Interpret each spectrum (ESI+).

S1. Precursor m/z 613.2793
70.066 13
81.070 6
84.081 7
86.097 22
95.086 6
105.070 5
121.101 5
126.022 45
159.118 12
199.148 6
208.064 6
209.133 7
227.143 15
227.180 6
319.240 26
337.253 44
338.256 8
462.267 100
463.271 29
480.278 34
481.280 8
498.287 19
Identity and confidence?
Main product ions: 480.278 C22H42NO10+, 462.267 C22H40NO9+, 126.022 C2H8NO3S+. Tentatively 3-Sulfocholyltaurine, CC(CCC(=O)NCCS(=O)(=O)O)C1CCC2C3C(O)CC4CC(OS(=O)(=O)O)CCC4(C)C3CC(O)C12C or a related isomer (C26H45NO10S2, [M+NH4]+). Class: Steroids and steroid derivatives. (p = 0.52). RT 3.4 min.
Candidates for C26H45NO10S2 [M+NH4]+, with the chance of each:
  28% 3-Sulfocholyltaurine, CC(CCC(=O)NCCS(=O)(=O)O)C1CCC2C3C(O)CC4CC(OS(=O)(=O)O)CCC4(C)C3CC(O)C12C
  14% CC(CCC(=O)NCCS(=O)(=O)O)C1CCC2C3C(OS(=O)(=O)O)CC4CC(O)CCC4(C)C3CC(O)C12C
  3% CC(CCC(=O)NCCS(=O)(=O)O)C1CCC2C3C(O)CC4CC(O)CCC4(C)C3CC(OS(=O)(=O)O)C12C (in silico)
  55% not listed

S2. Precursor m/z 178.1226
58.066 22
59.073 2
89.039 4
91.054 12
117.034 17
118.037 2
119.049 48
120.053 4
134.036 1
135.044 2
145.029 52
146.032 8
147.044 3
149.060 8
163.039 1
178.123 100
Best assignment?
Precursor loses C3H9N to 119.049. Likely formula C11H16NO ([M]+, ion C11H16NO+). RT 3.4 min.

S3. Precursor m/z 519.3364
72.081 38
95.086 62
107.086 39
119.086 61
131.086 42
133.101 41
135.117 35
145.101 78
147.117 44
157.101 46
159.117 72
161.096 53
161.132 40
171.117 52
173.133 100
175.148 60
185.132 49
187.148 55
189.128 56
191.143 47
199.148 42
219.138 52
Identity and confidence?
Fragments with one fitting formula: 173.133 C13H17+, 159.117 C12H15+, 145.101 C11H13+, 119.086 C9H11+, 95.086 C7H11+. RT 3.4 min.

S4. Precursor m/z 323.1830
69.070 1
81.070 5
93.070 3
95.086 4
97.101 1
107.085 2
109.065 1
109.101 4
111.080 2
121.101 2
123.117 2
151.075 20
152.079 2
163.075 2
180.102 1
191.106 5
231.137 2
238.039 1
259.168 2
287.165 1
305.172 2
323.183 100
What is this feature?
Precursor loses H2O to 305.172. Candidate ion formulas, none certain: C18H27O5+ 0.58; C13H27N2O7+ 0.09. Assuming C18H27O5+: assigned ions: 191.106 C12H15O2+, 151.075 C9H11O2+, 109.101 C8H13+, 95.086 C7H11+, 93.070 C7H9+, 81.070 C6H9+. RT 3.6 min.

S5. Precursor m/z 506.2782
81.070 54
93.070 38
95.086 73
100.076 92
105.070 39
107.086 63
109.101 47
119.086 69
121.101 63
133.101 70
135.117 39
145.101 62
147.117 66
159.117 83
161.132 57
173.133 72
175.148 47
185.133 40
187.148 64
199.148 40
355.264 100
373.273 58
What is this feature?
Best ion formula, uncertain: C24H44NO8S+. (p = 0.53). RT 3.9 min.

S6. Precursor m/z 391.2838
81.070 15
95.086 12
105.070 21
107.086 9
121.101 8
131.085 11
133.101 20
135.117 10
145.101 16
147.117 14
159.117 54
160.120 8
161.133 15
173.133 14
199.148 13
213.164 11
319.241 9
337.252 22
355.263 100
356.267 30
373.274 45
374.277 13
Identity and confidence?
Precursor loses H2O to 373.274, 2 H2O to 355.263, 3 H2O to 337.252. Peaks explained: 373.274 C24H37O3+, 355.263 C24H35O2+, 159.117 C12H15+. [M+H-H2O]+ of C24H40O5; probably cholic acid, CC(CCC(=O)O)C1CCC2C3C(O)CC4CC(O)CCC4(C)C3CC(O)C12C or a near isomer. Class: Steroids and steroid derivatives. (p = 0.74). RT 4.0 min.
Candidates, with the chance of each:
  35% cholic acid, CC(CCC(=O)O)C1CCC2C3C(O)CC4CC(O)CCC4(C)C3CC(O)C12C as [M+H-H2O]+
  4% CC(CCC(=O)O)C1CCC2C3CCC4CC(O)CCC4(C)C34OC4CC12C as [M+H]+
  4% 3beta-Hydroxy-11-oxo-5beta-cholan-24-oic Acid, CC(CCC(=O)O)C1CCC2C3CCC4CC(O)CCC4(C)C3C(=O)CC12C as [M+H]+
  4% CC(CCC(=O)O)C1CCC2C3C(O)CC4CC(O)CCC4(C)C3C(O)CC12C as [M+H-H2O]+
  4% 3alpha,12alpha,15alpha-Trihydroxy-5beta-cholan-24-oic Acid, CC(CCC(=O)O)C1CC(O)C2C3CCC4CC(O)CCC4(C)C3CC(O)C12C as [M+H-H2O]+
  49% not listed

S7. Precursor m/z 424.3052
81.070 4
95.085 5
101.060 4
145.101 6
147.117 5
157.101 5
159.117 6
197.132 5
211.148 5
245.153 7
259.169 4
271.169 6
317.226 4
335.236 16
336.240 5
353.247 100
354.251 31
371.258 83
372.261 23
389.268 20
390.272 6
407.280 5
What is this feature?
Precursor loses H2O + NH3 to 389.268. [M+NH4]+ of C24H38O5; probably 3-Dehydrocholic acid, CC(CCC(=O)O)C1CCC2C3C(O)CC4CC(=O)CCC4(C)C3CC(O)C12C or a near isomer. Class: Steroids and steroid derivatives. (p = 0.86). RT 4.2 min.
Candidates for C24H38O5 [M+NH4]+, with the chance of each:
  38% 3-Dehydrocholic acid, CC(CCC(=O)O)C1CCC2C3C(O)CC4CC(=O)CCC4(C)C3CC(O)C12C
  62% not listed

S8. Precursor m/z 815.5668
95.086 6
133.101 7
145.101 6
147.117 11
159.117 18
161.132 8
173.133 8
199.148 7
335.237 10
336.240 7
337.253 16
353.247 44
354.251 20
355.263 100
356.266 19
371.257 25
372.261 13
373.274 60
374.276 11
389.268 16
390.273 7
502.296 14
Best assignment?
Fragments with one fitting formula: 173.133 C13H17+, 161.132 C12H17+, 159.117 C12H15+, 147.117 C11H15+, 133.101 C10H13+. RT 4.2 min.

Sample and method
Organism or sample type: Mus musculus
Mass spectrometer: Q Exactive
Preparation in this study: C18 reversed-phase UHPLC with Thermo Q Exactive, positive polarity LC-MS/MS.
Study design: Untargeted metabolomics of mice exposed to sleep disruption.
Strain: C57BL/6N
Treatment: sleep disruption (group not specified)
Method: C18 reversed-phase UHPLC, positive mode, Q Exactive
Data set: ONR MouseStudy
